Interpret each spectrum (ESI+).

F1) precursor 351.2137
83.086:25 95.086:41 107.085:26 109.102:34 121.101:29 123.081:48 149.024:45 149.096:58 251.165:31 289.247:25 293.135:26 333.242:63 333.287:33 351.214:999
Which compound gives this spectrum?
Fragments with one fitting formula: 149.096 C10H13O+, 123.081 C8H11O+, 121.101 C9H13+, 109.102 C8H13+, 107.085 C8H11+, 95.086 C7H11+, 83.086 C6H11+. Formula: undetermined. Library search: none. Retention 342 s.

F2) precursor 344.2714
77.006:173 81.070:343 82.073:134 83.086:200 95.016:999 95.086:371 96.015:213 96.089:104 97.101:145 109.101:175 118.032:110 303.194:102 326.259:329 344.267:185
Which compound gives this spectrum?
Fragments with one fitting formula: 109.101 C8H13+, 97.101 C7H13+, 95.086 C7H11+, 83.086 C6H11+, 81.070 C6H9+. Formula: undetermined. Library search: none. Retention 345 s.

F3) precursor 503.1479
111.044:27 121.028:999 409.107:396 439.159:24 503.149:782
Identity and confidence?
Likely formula C32H22O6 ([M+H]+, ion C32H23O6+). Likely class: Benzene and substituted derivatives. Confidence 0.89. Retention 345 s.
Peaks:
121.028 C7H5O2+
409.107 C26H17O5+ (loss of C6H6O)
503.149 C32H23O6+ (precursor)

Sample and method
Mass spectrometer: Q Exactive
Run type: blank
Dataset: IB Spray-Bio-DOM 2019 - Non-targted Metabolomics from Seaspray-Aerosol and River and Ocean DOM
Tags: Sea Spray, Aerosol, DOM, Xenobiotics, Non-Targetd Metabolomics
